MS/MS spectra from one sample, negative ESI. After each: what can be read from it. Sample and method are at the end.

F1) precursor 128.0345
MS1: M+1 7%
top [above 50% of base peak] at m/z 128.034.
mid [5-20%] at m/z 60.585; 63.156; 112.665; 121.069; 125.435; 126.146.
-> Composition C5H6NO3-; not identified further. This scan alone may not settle the call. Retention time: 3.2 min. Collision energy 57.

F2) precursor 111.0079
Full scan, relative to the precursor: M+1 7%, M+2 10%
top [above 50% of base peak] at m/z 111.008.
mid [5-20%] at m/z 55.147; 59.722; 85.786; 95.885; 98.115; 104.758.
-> Composition C5H3O3-; not identified further. This scan alone may not settle the call. Retention time: 3.1 min. Collision energy 57.

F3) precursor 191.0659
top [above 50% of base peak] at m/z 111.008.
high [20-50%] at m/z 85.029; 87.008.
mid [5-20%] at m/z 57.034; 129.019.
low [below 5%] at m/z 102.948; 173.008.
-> Best ion formula, uncertain: C6H11N2O5-. The spectrum may be mixed. Retention time: 3.2 min. Collision energy 57.
Annotated peaks: m/z 129.019 C5H5O4- (CH6N2O lost); m/z 111.008 C5H3O3- (CH8N2O2 lost); m/z 87.008 C3H3O3-; m/z 85.029 C4H5O2-; m/z 57.034 C3H5O-

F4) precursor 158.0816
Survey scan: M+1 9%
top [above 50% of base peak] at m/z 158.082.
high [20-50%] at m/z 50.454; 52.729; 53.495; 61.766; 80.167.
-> Best ion formula, uncertain: C7H12NO3-. This scan alone may not settle the call. Much of the strong signal is not assigned to this ion. Retention time: 3.3 min. Collision energy 57.

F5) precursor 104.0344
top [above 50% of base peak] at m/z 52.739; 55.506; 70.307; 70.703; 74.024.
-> Composition C3H6NO3-; not identified further. This scan alone may not settle the call. Much of the strong signal is not assigned to this ion. Retention time: 3.2 min. Collision energy 57.

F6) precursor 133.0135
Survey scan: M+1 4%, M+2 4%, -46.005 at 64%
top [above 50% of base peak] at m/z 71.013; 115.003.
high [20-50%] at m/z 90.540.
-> Composition C4H5O5-; not identified further. Retention time: 3.2 min. Collision energy 57.
Annotated peaks: m/z 115.003 C4H3O4- (H2O lost); m/z 71.013 C3H3O2- (CH2O3 lost)

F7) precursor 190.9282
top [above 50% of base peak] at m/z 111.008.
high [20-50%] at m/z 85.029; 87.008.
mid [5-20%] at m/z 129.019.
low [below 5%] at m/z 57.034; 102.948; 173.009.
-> Reads as inorganic or metal-containing ion. This scan alone may not settle the call. The spectrum may be mixed. Retention time: 3.2 min. Collision energy 57.

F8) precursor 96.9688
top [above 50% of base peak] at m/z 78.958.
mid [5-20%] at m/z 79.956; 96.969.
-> Best ion formula, uncertain: CH2ClO3-. This scan alone may not settle the call. Retention time: 3.2 min. Collision energy 57.
Annotated peaks: m/z 96.969 precursor; m/z 78.958 CClO2- (H2O lost)

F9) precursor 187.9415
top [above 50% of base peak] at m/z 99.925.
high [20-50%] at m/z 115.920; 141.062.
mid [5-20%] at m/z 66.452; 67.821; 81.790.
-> Reads as inorganic or metal-containing ion. This scan alone may not settle the call. Retention time: 3.2 min. Collision energy 57.

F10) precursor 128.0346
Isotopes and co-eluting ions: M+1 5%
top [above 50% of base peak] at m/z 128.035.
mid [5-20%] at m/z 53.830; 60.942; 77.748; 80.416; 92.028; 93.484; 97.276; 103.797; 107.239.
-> Best ion formula, uncertain: C5H6NO3-. This scan alone may not settle the call. Retention time: 3.1 min. Collision energy 57.

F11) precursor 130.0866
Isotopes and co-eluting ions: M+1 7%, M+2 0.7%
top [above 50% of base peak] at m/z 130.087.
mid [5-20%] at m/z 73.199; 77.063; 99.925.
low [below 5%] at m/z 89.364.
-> Best ion formula, uncertain: C6H12NO2-. This scan alone may not settle the call. Retention time: 3.1 min. Collision energy 57.

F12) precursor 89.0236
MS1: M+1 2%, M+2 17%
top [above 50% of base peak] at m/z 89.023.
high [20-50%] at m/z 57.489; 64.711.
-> Best ion formula, uncertain: C3H5O3-. Possibly formed in the source. Retention time: 3.1 min. Collision energy 57.

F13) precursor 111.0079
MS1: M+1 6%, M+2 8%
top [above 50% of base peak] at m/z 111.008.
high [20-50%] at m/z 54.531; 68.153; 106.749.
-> Composition C5H3O3-; not identified further. This scan alone may not settle the call. Retention time: 3.2 min. Collision energy 57.

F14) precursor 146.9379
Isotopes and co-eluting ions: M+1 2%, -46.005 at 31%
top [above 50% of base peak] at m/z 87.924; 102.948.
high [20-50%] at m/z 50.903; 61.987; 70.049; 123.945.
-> Reads as inorganic or metal-containing ion. Retention time: 3.3 min. Collision energy 57.

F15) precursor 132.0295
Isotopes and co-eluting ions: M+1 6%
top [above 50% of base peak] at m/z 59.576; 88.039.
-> [M-H]- of C4H7NO4; best candidate, uncertain: Aspartic acid, NC(CC(=O)O)C(=O)O. Likely class: Carboxylic acids and derivatives. This scan alone may not settle the call. Retention time: 3.2 min. Collision energy 57.
Annotated peaks: m/z 88.039 C3H6NO2- (CO2 lost)
Ranked candidates for C4H7NO4 [M-H]-: Aspartic acid, NC(CC(=O)O)C(=O)O (56%); 3-amino-3-hydroxy-4-oxobutanoic acid, NC(O)(C=O)CC(=O)O (3%); something else (41%)

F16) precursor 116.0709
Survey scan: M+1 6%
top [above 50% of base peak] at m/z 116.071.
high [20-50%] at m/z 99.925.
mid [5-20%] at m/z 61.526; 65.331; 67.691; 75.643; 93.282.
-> Composition C5H10NO2-; not identified further. This scan alone may not settle the call. Retention time: 3.1 min. Collision energy 57.

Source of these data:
Mass spectrometer: Thermo Q Exactive HF hybrid Orbitrap
This injection: material: bacterial growth medium; medium: Brain Heart Infusion; treatment: Enalaprilmaleate; dose: 20 µM; run type: medium control; sample source: bacterial growth media
Title: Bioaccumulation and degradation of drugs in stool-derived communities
